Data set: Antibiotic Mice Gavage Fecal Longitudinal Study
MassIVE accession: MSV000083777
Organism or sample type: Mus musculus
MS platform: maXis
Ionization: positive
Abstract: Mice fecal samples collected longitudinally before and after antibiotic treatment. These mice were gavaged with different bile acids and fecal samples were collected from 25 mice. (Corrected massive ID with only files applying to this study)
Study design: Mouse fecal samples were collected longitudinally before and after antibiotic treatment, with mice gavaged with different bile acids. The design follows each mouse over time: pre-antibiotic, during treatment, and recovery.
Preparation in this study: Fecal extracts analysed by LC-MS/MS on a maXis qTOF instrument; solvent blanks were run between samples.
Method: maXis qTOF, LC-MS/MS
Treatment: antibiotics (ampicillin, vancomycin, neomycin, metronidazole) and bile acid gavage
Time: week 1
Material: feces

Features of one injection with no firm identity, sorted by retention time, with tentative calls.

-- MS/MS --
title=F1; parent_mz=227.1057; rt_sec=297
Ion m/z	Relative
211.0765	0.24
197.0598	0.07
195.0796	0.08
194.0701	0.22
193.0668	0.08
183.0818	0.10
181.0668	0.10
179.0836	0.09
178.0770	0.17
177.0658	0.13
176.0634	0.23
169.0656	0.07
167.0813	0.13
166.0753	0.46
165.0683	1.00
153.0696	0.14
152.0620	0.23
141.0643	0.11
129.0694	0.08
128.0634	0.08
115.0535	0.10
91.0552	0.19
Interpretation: The ion is C15H15O2+. A better scan would help confirm this.

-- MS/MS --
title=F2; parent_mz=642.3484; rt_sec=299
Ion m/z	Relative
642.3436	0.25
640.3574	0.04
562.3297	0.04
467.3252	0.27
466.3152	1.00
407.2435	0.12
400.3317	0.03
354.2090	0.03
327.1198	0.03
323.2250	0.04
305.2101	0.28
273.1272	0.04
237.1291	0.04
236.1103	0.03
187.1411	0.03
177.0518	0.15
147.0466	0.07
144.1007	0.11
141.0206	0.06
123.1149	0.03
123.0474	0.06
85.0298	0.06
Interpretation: Ion C32H52NO12+, likely [M+H]+ of C32H51NO12; structure open.
Fragment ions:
642.3436 precursor
467.3252 C26H45NO6+•
466.3152 C26H44NO6+
407.2435 C23H35O6+
305.2101 C19H29O3+
144.1007 C7H14NO2+
Structure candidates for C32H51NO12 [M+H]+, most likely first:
C[N+](C)(C)CC(CC(=O)[O-])OC(=O)CCCCCCCCCCCCc1cc(O)cc(OC2OC(C(=O)O)C(O)C(O)C2O)c1 (in silico) (16%)
not listed (84%)

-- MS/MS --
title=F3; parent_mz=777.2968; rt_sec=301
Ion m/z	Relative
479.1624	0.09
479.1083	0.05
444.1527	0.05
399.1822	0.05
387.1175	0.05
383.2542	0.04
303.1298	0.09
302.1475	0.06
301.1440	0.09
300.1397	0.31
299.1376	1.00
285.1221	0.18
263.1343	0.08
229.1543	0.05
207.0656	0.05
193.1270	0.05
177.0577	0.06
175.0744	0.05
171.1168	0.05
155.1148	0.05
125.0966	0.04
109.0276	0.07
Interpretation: Ion C39H45N4O13+, likely [M+H]+ of C39H44N4O13; structure open. A better scan would help confirm this.
Fragment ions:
479.1083 C24H19N2O9+
444.1527 C25H22N3O5+
399.1822 C24H23N4O2+
383.2542 C20H35N2O5+
299.1376 C17H19N2O3+
285.1221 C16H17N2O3+
263.1343 C9H19N4O5+
229.1543 C11H21N2O3+
175.0744 C11H11O2+
171.1168 C13H15+
125.0966 C8H13O+
109.0276 C6H5O2+

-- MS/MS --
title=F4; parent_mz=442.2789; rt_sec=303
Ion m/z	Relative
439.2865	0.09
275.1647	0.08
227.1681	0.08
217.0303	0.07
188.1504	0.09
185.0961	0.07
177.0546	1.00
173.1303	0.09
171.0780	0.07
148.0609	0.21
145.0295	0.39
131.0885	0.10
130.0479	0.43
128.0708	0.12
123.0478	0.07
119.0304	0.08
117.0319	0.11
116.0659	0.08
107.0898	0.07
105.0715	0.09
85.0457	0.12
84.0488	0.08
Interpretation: Ion formula probably C23H40NO7+.
Fragment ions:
185.0961 C13H13O+
177.0546 C10H9O3+
148.0609 C5H10NO4+
128.0708 C6H10NO2+

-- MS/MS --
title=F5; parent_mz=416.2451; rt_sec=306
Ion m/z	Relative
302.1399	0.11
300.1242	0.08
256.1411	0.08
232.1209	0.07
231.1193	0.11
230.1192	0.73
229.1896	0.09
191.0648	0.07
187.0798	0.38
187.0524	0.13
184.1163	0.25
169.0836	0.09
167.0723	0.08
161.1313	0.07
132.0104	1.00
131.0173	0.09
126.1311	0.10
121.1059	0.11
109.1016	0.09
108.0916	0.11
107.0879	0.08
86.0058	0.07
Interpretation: Ion formula probably C21H38NO5S+. A better scan would help confirm this.
Fragment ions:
302.1399 C14H24NO4S+
300.1242 C14H22NO4S+
230.1192 C11H20NO2S+
184.1163 C10H18NS+
161.1313 C12H17+
109.1016 C8H13+

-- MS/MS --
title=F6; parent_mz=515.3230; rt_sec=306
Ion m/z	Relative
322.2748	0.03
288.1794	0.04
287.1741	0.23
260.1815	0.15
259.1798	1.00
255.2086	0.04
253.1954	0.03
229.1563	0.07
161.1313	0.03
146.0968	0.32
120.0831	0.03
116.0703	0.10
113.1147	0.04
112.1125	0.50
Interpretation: Ion C28H43N4O5+, likely [M+H]+ of C28H42N4O5; structure open. Likely class: Carboxylic acids and derivatives.
Fragment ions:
287.1741 C17H23N2O2+
259.1798 C16H23N2O+
146.0968 C10H12N+
116.0703 C5H10NO2+
112.1125 C7H14N+

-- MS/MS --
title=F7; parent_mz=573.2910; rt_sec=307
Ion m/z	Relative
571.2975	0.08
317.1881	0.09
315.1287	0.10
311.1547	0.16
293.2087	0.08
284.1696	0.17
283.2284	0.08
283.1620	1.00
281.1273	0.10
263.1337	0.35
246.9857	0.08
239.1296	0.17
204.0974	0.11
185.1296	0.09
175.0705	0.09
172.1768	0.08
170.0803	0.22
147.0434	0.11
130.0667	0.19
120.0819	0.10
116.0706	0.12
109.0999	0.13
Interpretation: Ion formula probably C29H41N4O8+. A better scan would help confirm this.
Fragment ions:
315.1287 C12H19N4O6+
284.1696 C11H26NO7+
281.1273 C17H17N2O2+
263.1337 C9H19N4O5+
239.1296 C14H15N4+
204.0974 C7H14N3O4+
175.0705 C6H11N2O4+
170.0803 C8H12NO3+
147.0434 C9H7O2+
116.0706 C5H10NO2+

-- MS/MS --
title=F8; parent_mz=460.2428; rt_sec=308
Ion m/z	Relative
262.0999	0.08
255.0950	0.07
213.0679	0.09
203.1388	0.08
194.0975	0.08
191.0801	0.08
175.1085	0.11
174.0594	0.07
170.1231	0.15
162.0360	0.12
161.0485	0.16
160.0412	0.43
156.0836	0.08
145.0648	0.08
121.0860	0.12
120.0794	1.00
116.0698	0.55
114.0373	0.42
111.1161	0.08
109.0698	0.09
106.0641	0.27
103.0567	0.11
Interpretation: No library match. No formula scored well. Small ions: 121.0860 C5H13O3+, 116.0698 C5H10NO2+, 111.1161 C8H15+.

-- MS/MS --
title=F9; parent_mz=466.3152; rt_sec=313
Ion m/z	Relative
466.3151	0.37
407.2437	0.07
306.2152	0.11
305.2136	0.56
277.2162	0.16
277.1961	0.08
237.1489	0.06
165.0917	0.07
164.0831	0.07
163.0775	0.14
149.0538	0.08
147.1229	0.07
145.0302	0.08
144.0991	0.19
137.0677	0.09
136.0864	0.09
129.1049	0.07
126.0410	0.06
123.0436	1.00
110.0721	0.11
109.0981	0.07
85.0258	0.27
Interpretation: Ion formula probably C26H44NO6+.
Fragment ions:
466.3151 precursor
407.2437 C23H35O6+ loss of C3H9N
277.2162 C18H29O2+
237.1489 C14H21O3+
165.0917 C10H13O2+
123.0436 C7H7O2+

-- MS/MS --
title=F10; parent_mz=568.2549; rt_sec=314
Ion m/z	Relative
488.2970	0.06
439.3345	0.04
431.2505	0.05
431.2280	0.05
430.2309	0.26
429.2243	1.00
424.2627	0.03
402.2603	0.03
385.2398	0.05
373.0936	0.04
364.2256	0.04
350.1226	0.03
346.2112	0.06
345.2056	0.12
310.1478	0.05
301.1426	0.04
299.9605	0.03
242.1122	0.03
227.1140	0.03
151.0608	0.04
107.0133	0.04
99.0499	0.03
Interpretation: Ion C26H43NNaO9S+, likely [M+Na]+ of C26H43NO9S; structure open. This ion alone may not settle the call.
Fragment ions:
488.2970 C26H43NNaO6+ loss of SO3
430.2309 C23H35NaO6+•

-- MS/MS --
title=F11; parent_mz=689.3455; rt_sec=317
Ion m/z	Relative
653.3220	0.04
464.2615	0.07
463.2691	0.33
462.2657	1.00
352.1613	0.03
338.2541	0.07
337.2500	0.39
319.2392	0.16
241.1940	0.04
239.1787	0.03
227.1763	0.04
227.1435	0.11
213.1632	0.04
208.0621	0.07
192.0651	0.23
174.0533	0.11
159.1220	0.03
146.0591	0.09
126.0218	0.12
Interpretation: Ion formula probably C36H53N2O9S+.
Fragment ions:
241.1940 C18H25+
227.1435 C16H19O+
192.0651 C10H10NO3+
146.0591 C9H8NO+
126.0218 C2H8NO3S+
Structure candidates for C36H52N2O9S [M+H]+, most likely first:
CC(CCC(=O)NCCS(=O)(=O)O)C1CCC2C3C(O)CC4CC(OC(=O)CC5C(=O)Nc6ccccc65)CCC4(C)C3CC(O)C12C (in silico) (16%)
not listed (84%)

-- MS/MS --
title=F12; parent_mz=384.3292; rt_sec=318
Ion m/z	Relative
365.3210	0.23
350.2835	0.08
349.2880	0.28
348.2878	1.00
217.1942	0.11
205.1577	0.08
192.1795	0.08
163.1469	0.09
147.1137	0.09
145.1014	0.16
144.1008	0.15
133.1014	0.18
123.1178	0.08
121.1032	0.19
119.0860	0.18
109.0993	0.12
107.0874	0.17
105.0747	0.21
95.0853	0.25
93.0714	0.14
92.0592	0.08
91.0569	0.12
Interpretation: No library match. No formula scored well. Small ions: 145.1014 C11H13+, 133.1014 C10H13+, 119.0860 C9H11+, 95.0853 C7H11+.

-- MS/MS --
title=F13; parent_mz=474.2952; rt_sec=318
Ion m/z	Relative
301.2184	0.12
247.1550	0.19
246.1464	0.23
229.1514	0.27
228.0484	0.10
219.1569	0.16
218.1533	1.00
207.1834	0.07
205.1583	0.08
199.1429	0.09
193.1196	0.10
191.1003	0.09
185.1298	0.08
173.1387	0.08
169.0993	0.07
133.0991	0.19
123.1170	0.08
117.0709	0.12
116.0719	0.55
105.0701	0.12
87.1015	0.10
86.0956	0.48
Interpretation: Ion formula probably C26H40N3O5+. A better scan would help confirm this.
Fragment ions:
247.1550 C12H23O5+
218.1533 C14H20NO+
205.1583 C14H21O+
199.1429 C10H19N2O2+
193.1196 C10H15N3O+•
123.1170 C9H15+
105.0701 C8H9+
86.0956 C5H12N+

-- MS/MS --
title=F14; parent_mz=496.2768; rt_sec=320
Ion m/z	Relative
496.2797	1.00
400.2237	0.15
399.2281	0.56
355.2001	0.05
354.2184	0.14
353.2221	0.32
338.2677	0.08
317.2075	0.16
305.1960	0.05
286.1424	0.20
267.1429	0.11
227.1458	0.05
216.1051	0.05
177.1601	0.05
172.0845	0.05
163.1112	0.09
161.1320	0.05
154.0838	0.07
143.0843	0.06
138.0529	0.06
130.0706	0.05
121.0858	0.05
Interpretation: Ion formula probably C26H39N3NaO5+. This ion alone may not settle the call.
Fragment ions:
496.2797 precursor
399.2281 C23H31N2O4+ loss of C3H8NNaO
172.0845 C8H11N3Na+
163.1112 C11H15O+
161.1320 C12H17+
154.0838 C6H13NNaO2+
143.0843 C11H11+
138.0529 C5H9NNaO2+
121.0858 C5H13O3+

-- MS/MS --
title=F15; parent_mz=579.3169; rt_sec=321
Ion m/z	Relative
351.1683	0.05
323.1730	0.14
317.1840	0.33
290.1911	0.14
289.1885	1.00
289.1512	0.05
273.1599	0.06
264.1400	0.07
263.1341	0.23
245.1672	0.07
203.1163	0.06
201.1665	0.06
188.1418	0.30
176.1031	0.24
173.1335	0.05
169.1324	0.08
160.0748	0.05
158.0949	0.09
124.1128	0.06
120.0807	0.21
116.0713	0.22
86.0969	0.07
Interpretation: Ion C32H43N4O6+, likely [M+H]+ of C32H42N4O6; structure open. A better scan would help confirm this.
Fragment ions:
351.1683 C21H23N2O3+
317.1840 C18H25N2O3+
289.1512 C11H21N4O5+
273.1599 C16H21N2O2+
263.1341 C9H19N4O5+
203.1163 C12H15N2O+
176.1031 C6H14N3O3+
169.1324 C9H17N2O+
160.0748 C10H10NO+
124.1128 C8H14N+
120.0807 C8H10N+
116.0713 C5H10NO2+
86.0969 C5H12N+

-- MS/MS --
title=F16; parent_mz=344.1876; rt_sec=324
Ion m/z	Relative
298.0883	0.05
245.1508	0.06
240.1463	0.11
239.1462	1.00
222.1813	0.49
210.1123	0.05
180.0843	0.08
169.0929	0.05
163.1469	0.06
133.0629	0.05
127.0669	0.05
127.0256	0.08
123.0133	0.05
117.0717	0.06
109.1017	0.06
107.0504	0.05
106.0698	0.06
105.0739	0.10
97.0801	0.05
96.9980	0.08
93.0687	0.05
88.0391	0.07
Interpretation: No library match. No formula scored well. Small ions: 109.1017 C8H13+, 88.0391 C3H6NO2+.

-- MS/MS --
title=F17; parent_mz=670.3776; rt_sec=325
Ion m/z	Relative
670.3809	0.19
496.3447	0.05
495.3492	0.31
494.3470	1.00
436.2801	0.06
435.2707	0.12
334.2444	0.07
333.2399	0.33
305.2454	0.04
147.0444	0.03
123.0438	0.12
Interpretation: Ion C34H56NO12+, likely [M+H]+ of C34H55NO12; structure open.
Fragment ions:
670.3809 precursor
496.3447 C24H50NO9+
494.3470 C28H48NO6+
435.2707 C25H39O6+
333.2399 C21H33O3+
123.0438 C7H7O2+
Structure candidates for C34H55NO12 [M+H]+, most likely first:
C[N+](C)(C)CC(CC(=O)[O-])OC(=O)CCCCCCCCCCCCCCc1cc(O)cc(OC2OC(C(=O)O)C(O)C(O)C2O)c1 (in silico) (22%)
not listed (78%)

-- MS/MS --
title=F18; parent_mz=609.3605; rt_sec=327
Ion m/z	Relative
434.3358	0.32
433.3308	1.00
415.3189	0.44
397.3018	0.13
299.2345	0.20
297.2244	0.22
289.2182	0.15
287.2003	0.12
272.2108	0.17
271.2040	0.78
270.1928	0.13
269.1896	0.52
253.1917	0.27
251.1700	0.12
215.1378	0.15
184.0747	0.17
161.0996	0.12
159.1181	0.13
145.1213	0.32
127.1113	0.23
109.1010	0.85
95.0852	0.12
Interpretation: Ion C33H53O10+, likely [M+H]+ of C33H52O10; structure open.
Fragment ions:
433.3308 C27H45O4+
415.3189 C27H43O3+
287.2003 C19H27O2+
271.2040 C19H27O+
269.1896 C19H25O+
145.1213 C8H17O2+
127.1113 C8H15O+
109.1010 C8H13+
95.0852 C7H11+

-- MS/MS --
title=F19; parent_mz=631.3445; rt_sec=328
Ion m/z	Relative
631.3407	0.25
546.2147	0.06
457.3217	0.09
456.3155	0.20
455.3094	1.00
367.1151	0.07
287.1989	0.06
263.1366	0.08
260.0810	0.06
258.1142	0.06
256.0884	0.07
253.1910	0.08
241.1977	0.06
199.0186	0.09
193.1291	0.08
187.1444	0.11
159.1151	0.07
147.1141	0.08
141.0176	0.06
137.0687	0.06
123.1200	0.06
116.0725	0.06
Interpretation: Ion formula probably C33H52NaO10+. A better scan would help confirm this.

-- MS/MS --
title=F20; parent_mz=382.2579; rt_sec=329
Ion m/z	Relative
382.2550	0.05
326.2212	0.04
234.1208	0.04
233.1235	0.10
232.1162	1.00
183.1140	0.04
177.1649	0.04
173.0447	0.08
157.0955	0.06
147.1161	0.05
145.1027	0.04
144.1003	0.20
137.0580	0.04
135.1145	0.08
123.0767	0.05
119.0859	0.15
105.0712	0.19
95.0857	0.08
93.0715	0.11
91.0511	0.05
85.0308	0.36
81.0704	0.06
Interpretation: The ion is C21H36NO5+. A better scan would help confirm this.
Fragment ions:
382.2550 precursor
232.1162 C10H18NO5+
173.0447 C7H9O5+
147.1161 C11H15+
119.0859 C9H11+
95.0857 C7H11+
81.0704 C6H9+

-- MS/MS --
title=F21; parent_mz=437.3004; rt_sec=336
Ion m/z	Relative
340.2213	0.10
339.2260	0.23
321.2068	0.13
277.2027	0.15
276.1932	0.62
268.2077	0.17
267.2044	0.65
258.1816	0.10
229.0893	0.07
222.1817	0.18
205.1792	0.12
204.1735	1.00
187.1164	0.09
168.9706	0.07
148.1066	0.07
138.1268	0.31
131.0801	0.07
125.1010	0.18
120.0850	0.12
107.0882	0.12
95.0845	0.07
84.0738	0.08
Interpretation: Ion formula probably C24H41N2O5+.
Fragment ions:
339.2260 C18H31N2O4+ loss of C6H10O
321.2068 C19H29O4+
277.2027 C17H27NO2+•
204.1735 C14H22N+
138.1268 C9H16N+
95.0845 C7H11+

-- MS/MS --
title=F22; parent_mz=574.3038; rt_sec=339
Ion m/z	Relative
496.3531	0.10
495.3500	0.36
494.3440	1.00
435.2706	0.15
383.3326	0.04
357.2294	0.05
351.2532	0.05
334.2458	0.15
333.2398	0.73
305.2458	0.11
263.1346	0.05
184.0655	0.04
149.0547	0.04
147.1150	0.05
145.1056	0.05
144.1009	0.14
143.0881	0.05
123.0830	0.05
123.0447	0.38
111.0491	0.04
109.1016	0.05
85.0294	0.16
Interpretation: Ion C28H48NO9S+, likely [M+H]+ of C28H47NO9S; structure open.
Fragment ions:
494.3440 C28H48NO6+ loss of SO3
351.2532 C21H35O4+
333.2398 C21H33O3+
305.2458 C20H33O2+
144.1009 C7H14NO2+
143.0881 C8H15S+
123.0447 C7H7O2+
109.1016 C8H13+
Structure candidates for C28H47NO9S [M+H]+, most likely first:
C[N+](C)(C)CC(CC(=O)[O-])OC(=O)CCCCCCCCCCCCCCc1cc(O)cc(OS(=O)(=O)O)c1 (in silico) (21%)
not listed (79%)
